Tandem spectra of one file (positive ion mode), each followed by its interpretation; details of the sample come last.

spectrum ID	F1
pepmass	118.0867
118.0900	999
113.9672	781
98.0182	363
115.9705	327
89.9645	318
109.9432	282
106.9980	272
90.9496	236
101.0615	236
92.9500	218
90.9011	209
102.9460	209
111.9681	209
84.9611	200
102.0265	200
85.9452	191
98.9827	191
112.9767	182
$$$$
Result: Ion formula probably C5H12NO2+. This scan alone may not settle the call. tR 15.0 min.

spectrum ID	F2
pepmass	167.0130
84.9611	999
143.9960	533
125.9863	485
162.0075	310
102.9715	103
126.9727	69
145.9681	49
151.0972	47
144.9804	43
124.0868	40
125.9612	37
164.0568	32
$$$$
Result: Reads as inorganic or metal-containing ion. tR 14.9 min.

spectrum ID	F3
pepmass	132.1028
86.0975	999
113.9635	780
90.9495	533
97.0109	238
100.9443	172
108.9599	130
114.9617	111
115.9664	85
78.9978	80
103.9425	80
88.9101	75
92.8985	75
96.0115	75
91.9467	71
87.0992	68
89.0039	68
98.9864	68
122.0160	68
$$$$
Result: Neutral losses: CH2O2 to 86.0975. Low-mass fragments fit 86.0975 C5H12N+. Commonly read as 86.0975 (leucine or isoleucine immonium), though other structures fit. tR 15.0 min.

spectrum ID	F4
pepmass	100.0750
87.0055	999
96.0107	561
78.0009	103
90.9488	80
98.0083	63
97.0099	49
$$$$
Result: Ion formula probably C5H10NO+. This scan alone may not settle the call. Some main peaks are unassigned, so the spectrum may be mixed. tR 15.0 min.

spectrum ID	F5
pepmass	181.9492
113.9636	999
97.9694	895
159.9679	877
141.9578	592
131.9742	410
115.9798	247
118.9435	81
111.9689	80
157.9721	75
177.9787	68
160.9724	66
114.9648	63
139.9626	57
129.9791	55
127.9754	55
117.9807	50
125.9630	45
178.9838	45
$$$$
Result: Reads as inorganic or metal-containing ion. tR 15.0 min.

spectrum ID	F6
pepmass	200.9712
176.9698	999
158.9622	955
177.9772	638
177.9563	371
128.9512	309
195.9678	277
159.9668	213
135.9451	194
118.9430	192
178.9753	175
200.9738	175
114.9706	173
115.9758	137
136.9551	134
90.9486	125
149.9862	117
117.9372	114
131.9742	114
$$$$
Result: Reads as inorganic or metal-containing ion. tR 14.9 min.

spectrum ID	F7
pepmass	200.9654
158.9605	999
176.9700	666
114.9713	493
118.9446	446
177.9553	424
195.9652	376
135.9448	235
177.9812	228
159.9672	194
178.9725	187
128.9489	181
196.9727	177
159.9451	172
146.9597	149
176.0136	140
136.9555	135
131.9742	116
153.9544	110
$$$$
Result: Reads as inorganic or metal-containing ion. tR 15.0 min.

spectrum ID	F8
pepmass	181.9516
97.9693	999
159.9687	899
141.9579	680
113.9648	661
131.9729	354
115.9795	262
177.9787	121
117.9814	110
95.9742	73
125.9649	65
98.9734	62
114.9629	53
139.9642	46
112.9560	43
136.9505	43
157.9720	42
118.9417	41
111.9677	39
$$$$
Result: Reads as inorganic or metal-containing ion. tR 15.0 min.

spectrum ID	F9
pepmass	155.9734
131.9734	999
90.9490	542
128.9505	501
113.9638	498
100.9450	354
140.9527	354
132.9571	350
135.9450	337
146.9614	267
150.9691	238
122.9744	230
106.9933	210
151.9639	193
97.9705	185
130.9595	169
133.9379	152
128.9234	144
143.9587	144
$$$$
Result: Reads as inorganic or metal-containing ion. This scan alone may not settle the call. tR 15.0 min.

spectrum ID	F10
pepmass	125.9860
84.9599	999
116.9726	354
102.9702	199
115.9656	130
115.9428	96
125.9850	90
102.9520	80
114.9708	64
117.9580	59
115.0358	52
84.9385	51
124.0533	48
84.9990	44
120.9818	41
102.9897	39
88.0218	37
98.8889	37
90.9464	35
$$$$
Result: Reads as inorganic or metal-containing ion. tR 14.9 min.

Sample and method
Sample origin: Mus musculus
Acquired on: maXis
Run details: health: T1d, NASH driven HCC; genotype: Pigr knockout; method: reverse phase C18, ESI positive, maXis Impact HD; time: 6 months; treatment: high-fat diet; antibiotics: none; strain: C57Bl/6; material: feces; extract: ethanol-water (9:1)
Data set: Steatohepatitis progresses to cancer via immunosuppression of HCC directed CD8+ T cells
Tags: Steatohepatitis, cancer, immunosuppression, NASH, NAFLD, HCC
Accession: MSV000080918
